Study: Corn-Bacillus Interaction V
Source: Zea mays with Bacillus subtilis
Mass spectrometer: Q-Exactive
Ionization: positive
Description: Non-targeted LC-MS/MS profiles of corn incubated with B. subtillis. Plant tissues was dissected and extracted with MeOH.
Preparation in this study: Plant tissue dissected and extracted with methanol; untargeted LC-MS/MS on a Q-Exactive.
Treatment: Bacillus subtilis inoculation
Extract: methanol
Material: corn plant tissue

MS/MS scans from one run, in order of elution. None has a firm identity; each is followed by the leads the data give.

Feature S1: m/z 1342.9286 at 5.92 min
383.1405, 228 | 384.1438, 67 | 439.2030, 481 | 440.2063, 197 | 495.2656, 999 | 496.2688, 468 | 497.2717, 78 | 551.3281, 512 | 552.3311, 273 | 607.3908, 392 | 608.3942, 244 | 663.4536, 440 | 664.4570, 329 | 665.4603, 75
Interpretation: Tentative composition C84H130NO8P2+. Another ion of the same compound would help confirm this.

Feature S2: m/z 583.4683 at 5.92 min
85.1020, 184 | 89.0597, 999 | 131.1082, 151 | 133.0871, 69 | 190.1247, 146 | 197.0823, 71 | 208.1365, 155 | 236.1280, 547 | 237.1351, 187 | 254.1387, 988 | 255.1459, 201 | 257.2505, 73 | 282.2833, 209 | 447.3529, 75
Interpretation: No annotation.

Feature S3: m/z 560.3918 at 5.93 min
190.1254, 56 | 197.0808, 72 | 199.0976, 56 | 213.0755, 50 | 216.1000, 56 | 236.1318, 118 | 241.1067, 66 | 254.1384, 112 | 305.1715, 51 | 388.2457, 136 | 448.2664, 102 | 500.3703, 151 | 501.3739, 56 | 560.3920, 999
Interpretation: Ion C31H55NNaO6+, likely [M+Na]+ of C31H55NO6; structure open. This scan alone may not settle the call. Estimated probability 0.79.
Peak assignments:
560.3920 C31H55NNaO6+ precursor
500.3703 C29H51NNaO4+ (C2H4O2 lost)
448.2664 C23H39NNaO6+
388.2457 C21H35NNaO4+
305.1715 C16H26NaO4+
216.1000 C11H15NNaO2+
213.0755 C10H13O5+
199.0976 C10H15O4+
197.0808 C10H13O4+

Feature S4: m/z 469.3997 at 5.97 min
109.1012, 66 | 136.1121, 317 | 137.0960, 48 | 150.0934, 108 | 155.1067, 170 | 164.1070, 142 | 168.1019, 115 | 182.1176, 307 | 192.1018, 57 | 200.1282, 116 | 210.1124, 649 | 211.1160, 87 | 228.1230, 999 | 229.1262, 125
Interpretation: Ranked ion formulas (unconfirmed): C27H53N2O4+ (score 0.32, explains 73%).

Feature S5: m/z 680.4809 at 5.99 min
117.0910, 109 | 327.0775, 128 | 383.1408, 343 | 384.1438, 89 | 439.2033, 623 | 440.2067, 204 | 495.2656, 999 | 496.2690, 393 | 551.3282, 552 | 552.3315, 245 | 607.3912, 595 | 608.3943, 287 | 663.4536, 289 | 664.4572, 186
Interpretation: [M+NH4]+ of C42H63O4P, probably Tris(2,4-di-tert-butylphenyl)phosphate, CC(C)(C)c1ccc(OP(=O)(Oc2ccc(C(C)(C)C)cc2C(C)(C)C)Oc2ccc(C(C)(C)C)cc2C(C)(C)C)c(C(C)(C)C)c1. Class: Organic phosphoric acids and derivatives. Estimated probability 0.83.
Structure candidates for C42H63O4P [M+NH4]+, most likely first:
Tris(2,4-di-tert-butylphenyl)phosphate, CC(C)(C)c1ccc(OP(=O)(Oc2ccc(C(C)(C)C)cc2C(C)(C)C)Oc2ccc(C(C)(C)C)cc2C(C)(C)C)c(C(C)(C)C)c1, p=0.83
other, p=0.17
Peak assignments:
664.4572 C42H65O4P+•
663.4536 C42H64O4P+ (NH3 lost)
607.3912 C38H56O4P+ (C4H11N lost)
551.3282 C34H48O4P+
495.2656 C30H40O4P+
439.2033 C26H32O4P+
383.1408 C22H24O4P+
327.0775 C18H16O4P+

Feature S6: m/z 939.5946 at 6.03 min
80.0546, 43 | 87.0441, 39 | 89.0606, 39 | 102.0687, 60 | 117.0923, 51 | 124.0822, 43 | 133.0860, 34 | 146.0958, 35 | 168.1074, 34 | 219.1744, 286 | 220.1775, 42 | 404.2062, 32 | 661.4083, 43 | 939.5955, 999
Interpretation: Ion C56H84NaO10+, likely [M+Na]+ of C56H84O10; structure open. This scan alone may not settle the call. Estimated probability 0.73.
Structure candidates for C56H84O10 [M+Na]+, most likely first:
CC(C)(C)c1cc(CCC(=O)OCC(CO)(COC(=O)CCc2cc(C(C)(C)C)c(O)c(C(C)(C)C)c2)COC(=O)CCc2cc(C(C)(C)C)c(O)c(C(C)(C)C)c2)cc(C(C)(C)C)c1O, p=0.36
other, p=0.64
Peak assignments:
939.5955 C56H84NaO10+ precursor
404.2062 C19H32O9+•
219.1744 C15H23O+
117.0923 C6H13O2+
87.0441 C4H7O2+

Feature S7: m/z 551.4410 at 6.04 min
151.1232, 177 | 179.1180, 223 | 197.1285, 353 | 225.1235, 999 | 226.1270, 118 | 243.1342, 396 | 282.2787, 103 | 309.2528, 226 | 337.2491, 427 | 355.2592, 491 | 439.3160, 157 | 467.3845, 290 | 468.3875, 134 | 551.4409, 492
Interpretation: Tentative composition C32H59N2O5+. Class: Carboxylic acids and derivatives. Estimated probability 0.76.
Peak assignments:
551.4409 C32H59N2O5+ precursor
467.3845 C27H51N2O4+ (C5H8O lost)
439.3160 C24H43N2O5+
355.2592 C19H35N2O4+
337.2491 C19H33N2O3+
309.2528 C18H33N2O2+
282.2787 C18H36NO+
243.1342 C11H19N2O4+
225.1235 C11H17N2O3+
197.1285 C10H17N2O2+
179.1180 C10H15N2O+
151.1232 C9H15N2+

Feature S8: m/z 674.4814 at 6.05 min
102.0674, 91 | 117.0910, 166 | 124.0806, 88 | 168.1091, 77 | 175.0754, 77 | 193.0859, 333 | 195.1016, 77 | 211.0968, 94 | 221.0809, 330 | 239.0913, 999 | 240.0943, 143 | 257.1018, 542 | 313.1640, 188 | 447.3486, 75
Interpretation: No annotation.

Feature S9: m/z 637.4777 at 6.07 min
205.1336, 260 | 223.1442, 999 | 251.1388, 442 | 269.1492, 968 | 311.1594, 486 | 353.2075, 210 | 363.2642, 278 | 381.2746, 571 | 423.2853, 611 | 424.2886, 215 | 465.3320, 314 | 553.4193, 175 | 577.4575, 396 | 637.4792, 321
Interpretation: Neutral losses: C2H4O2 to 577.4575. Ranked ion formulas (unconfirmed): C36H65N2O7+ (score 0.19, explains 96%).

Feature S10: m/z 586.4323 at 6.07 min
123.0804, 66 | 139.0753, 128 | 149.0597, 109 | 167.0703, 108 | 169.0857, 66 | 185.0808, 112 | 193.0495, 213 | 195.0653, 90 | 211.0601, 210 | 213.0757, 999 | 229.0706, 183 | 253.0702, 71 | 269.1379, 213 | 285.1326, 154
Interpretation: Tentative composition C32H60NO8+. Estimated probability 0.59.
Peak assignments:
285.1326 C14H21O6+
269.1379 C14H21O5+
253.0702 C12H13O6+
229.0706 C10H13O6+
213.0757 C10H13O5+
211.0601 C10H11O5+
195.0653 C10H11O4+
193.0495 C10H9O4+
185.0808 C9H13O4+
169.0857 C9H13O3+
167.0703 C9H11O3+
149.0597 C9H9O2+
139.0753 C8H11O2+
123.0804 C8H11O+

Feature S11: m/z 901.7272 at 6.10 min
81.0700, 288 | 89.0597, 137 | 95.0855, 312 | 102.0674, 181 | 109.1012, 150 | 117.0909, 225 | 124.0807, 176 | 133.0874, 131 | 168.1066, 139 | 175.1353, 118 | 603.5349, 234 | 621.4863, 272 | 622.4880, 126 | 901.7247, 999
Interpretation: Tentative composition C57H98NaO6+.
Peak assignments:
901.7247 C57H98NaO6+ precursor
117.0909 C6H13O2+
109.1012 C8H13+
95.0855 C7H11+
81.0700 C6H9+

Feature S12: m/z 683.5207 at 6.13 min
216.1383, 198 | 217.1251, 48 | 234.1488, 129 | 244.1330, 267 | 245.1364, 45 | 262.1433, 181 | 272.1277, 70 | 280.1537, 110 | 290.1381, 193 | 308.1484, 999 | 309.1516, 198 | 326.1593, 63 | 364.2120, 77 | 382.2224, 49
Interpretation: Tentative composition C38H71N2O8+. Estimated probability 0.58.
Peak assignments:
382.2224 C20H32NO6+
364.2120 C20H30NO5+
326.1593 C16H24NO6+
308.1484 C16H22NO5+
290.1381 C16H20NO4+
280.1537 C15H22NO4+
272.1277 C16H18NO3+
262.1433 C15H20NO3+
244.1330 C15H18NO2+
234.1488 C14H20NO2+
216.1383 C14H18NO+

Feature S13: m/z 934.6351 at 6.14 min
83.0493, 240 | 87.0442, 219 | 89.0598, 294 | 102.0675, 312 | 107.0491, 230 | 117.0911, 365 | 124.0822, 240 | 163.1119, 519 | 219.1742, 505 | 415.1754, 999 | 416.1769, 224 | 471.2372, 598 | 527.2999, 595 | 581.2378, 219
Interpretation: Tentative composition C56H88NO10+. Estimated probability 0.78.
Peak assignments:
581.2378 C32H37O10+
527.2999 C31H43O7+
471.2372 C27H35O7+
415.1754 C23H27O7+
219.1742 C15H23O+
163.1119 C11H15O+
117.0911 C6H13O2+
107.0491 C7H7O+
87.0442 C4H7O2+
83.0493 C5H7O+

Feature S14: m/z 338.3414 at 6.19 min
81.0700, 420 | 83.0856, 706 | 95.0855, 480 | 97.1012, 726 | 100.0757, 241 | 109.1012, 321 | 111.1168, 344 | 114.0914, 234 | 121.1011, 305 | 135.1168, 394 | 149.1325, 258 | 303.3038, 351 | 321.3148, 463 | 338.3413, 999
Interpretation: Ion C22H44NO+, likely [M+H]+ of C22H43NO; structure open. Estimated probability 0.98.
Peak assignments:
338.3413 C22H44NO+ precursor
321.3148 C22H41O+ (NH3 lost)
303.3038 C22H39+ (H2O + NH3 lost)
149.1325 C11H17+
135.1168 C10H15+
121.1011 C9H13+
114.0914 C6H12NO+
111.1168 C8H15+
109.1012 C8H13+
100.0757 C5H10NO+
97.1012 C7H13+
95.0855 C7H11+
83.0856 C6H11+
81.0700 C6H9+

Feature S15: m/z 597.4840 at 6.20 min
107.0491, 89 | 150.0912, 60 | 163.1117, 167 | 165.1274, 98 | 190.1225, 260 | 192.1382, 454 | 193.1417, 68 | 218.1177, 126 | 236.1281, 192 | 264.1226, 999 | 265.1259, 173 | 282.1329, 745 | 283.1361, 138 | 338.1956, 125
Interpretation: The ion is C39H65O4+. This scan alone may not settle the call. Some main peaks are unassigned, so the spectrum may be mixed.

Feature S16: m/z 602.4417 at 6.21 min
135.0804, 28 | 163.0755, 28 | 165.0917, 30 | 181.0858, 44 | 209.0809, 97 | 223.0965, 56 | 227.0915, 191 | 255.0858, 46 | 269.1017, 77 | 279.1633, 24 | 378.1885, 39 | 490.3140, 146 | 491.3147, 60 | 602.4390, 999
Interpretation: Ranked ion formulas (unconfirmed): C36H60NO6+ (score 0.34, explains 87%).

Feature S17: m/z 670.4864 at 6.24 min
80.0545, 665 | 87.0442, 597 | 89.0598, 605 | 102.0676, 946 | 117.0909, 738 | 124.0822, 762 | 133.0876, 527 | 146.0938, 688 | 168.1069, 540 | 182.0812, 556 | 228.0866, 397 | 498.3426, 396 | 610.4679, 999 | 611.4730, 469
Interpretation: Neutral losses: C2H4O2 to 610.4679.

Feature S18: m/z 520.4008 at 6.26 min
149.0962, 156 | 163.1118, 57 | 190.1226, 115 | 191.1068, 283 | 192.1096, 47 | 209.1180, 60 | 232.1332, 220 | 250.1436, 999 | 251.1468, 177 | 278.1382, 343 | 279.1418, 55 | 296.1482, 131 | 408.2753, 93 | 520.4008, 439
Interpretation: Ranked ion formulas (unconfirmed): C28H58NO5S+ (score 0.13, explains 86%).

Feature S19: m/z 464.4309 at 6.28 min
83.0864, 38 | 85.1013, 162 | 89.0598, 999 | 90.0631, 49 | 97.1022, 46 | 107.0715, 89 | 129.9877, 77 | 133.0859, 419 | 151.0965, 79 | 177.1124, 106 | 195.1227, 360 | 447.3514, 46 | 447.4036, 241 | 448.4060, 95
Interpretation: Tentatively 2-[2-[2-(2-octadecoxyethoxy)ethoxy]ethoxy]ethanol, CCCCCCCCCCCCCCCCCCOCCOCCOCCOCCO or a related isomer (C26H54O5, [M+NH4]+). Estimated probability 0.69.
Structure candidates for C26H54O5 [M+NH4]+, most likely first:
2-[2-[2-(2-octadecoxyethoxy)ethoxy]ethoxy]ethanol, CCCCCCCCCCCCCCCCCCOCCOCCOCCOCCO, p=0.69
other, p=0.31
Peak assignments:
447.4036 C26H55O5+ (NH3 lost)
195.1227 C8H19O5+
151.0965 C6H15O4+
107.0715 C4H11O3+
97.1022 C7H13+
85.1013 C6H13+

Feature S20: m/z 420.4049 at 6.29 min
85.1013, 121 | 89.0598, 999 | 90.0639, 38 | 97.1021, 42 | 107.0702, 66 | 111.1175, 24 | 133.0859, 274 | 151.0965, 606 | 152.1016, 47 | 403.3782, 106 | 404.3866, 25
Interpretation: Tentatively 2-[2-(2-octadecoxyethoxy)ethoxy]ethanol, CCCCCCCCCCCCCCCCCCOCCOCCOCCO or a related isomer (C24H50O4, [M+NH4]+). Class: Organooxygen compounds. Estimated probability 0.66.
Structure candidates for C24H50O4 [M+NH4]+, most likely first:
2-[2-(2-octadecoxyethoxy)ethoxy]ethanol, CCCCCCCCCCCCCCCCCCOCCOCCOCCO, p=0.66
CC(C)CCCCCCCCCCCCCCCOCCOCCOCCO (in silico), p=0.03
other, p=0.31
Peak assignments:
403.3782 C24H51O4+ (NH3 lost)
151.0965 C6H15O4+
107.0702 C4H11O3+
97.1021 C7H13+
85.1013 C6H13+

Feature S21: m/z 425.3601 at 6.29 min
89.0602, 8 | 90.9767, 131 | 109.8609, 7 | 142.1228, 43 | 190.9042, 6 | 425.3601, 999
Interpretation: The ion is C24H50NaO4+. Another ion of the same compound would help confirm this.

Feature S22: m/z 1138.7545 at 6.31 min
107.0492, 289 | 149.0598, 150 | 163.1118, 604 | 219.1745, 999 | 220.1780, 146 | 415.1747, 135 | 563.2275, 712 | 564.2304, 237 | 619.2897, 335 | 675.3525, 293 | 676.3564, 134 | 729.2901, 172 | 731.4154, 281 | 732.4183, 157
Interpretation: Tentative composition C69H104NO12+. Estimated probability 0.55.
Structure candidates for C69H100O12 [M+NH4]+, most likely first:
CC(C)(C)c1cc(CCC(=O)OC(OC(=O)CCc2cc(C(C)(C)C)c(O)c(C(C)(C)C)c2)(OC(=O)CCc2cc(C(C)(C)C)c(O)c(C(C)(C)C)c2)OC(=O)CCc2cc(C(C)(C)C)c(O)c(C(C)(C)C)c2)cc(C(C)(C)C)c1O, p=0.11
CC(C)(C)c1cc(CCC(=O)OCC(COC(=O)CCc2cc(C(C)(C)C)c(O)c(C(C)(C)C)c2)(COC(=O)CCc2cc(C(C)(C)C)c(O)c(C(C)(C)C)c2)COC(=O)CCc2cc(C(C)(C)C)c(O)c(C(C)(C)C)c2)ccc1O, p=0.09
other, p=0.80
Peak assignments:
732.4183 C44H60O9+•
731.4154 C44H59O9+
729.2901 C41H45O12+
675.3525 C40H51O9+
415.1747 C23H27O7+
219.1745 C15H23O+
163.1118 C11H15O+
149.0598 C9H9O2+
107.0492 C7H7O+

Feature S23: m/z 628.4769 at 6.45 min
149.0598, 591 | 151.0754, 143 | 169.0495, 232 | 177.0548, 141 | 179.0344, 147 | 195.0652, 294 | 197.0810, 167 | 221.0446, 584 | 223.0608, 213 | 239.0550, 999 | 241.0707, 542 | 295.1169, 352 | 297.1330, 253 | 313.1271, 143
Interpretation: Tentative composition C35H66NO8+. Estimated probability 0.64.
Peak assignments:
313.1271 C15H21O7+
297.1330 C15H21O6+
295.1169 C15H19O6+
241.0707 C11H13O6+
239.0550 C11H11O6+
223.0608 C11H11O5+
221.0446 C11H9O5+
197.0810 C10H13O4+
195.0652 C10H11O4+
179.0344 C9H7O4+
177.0548 C10H9O3+
169.0495 C8H9O4+
151.0754 C9H11O2+
149.0598 C9H9O2+

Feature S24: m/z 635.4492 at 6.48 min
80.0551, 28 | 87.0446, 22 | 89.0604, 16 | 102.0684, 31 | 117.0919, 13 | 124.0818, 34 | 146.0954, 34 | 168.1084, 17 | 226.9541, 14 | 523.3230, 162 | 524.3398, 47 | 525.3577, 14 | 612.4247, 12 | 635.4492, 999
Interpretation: Ion C35H64NaO8+, likely [M+Na]+ of C35H64O8; structure open. This scan alone may not settle the call. Estimated probability 0.72.
Peak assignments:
635.4492 C35H64NaO8+ precursor
523.3230 C27H48NaO8+
117.0919 C6H13O2+
87.0446 C4H7O2+

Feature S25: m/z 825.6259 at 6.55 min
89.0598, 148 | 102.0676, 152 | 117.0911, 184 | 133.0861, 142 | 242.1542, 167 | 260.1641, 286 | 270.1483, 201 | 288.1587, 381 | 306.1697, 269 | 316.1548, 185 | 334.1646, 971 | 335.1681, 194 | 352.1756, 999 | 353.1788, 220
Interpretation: No annotation.

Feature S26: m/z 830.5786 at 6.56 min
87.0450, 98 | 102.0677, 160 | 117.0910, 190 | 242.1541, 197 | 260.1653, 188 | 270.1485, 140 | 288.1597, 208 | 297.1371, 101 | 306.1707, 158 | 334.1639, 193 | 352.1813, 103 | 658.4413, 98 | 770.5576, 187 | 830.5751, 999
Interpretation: Neutral losses: C2H4O2 to 770.5576.

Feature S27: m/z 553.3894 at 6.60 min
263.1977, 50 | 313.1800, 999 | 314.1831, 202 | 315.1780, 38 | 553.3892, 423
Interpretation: Ion C30H58NaO5S+, likely [M+Na]+ of C30H58O5S; structure open. Estimated probability 0.71.
Structure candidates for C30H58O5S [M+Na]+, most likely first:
Didodecyl 3,3'-sulphinylbispropionate, CCCCCCCCCCCCOC(=O)CC[S+]([O-])CCC(=O)OCCCCCCCCCCCC, p=0.37
other, p=0.63
Peak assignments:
553.3892 C30H58NaO5S+ precursor
313.1800 C15H30NaO3S+
263.1977 C15H28NaO2+

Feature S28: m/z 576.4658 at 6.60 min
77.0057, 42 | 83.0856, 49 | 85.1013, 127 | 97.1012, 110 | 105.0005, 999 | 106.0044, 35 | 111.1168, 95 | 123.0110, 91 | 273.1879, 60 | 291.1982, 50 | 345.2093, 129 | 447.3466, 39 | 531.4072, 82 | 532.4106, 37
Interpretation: Ion C32H66NO5S+, likely [M+NH4]+ of C32H62O5S; structure open. Class: Carboxylic acids and derivatives. Estimated probability 0.81.
Structure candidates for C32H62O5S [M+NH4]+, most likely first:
CCCCCCCCCCCCCCOC(=O)CCS(=O)CCC(=O)OCCCCCCCCCCCC (in silico), p=0.19
other, p=0.81
Peak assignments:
531.4072 C30H59O5S+ (C2H7N lost)
291.1982 C15H31O3S+
273.1879 C15H29O2S+
123.0110 C3H7O3S+
111.1168 C8H15+
105.0005 C3H5O2S+
97.1012 C7H13+
85.1013 C6H13+
83.0856 C6H11+
77.0057 C2H5OS+

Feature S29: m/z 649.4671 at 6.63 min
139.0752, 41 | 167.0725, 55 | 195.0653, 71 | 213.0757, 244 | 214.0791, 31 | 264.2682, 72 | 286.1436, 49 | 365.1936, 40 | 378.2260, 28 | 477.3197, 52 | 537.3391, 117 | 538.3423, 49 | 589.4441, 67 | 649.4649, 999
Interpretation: Ion C36H66NaO8+, likely [M+Na]+ of C36H66O8; structure open. Class: Carboxylic acids and derivatives. This scan alone may not settle the call. Estimated probability 0.85.
Peak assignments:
649.4649 C36H66NaO8+ precursor
589.4441 C34H62NaO6+ (C2H4O2 lost)
537.3391 C28H50NaO8+
477.3197 C26H46NaO6+
365.1936 C18H30NaO6+
213.0757 C10H13O5+
195.0653 C10H11O4+
139.0752 C8H11O2+
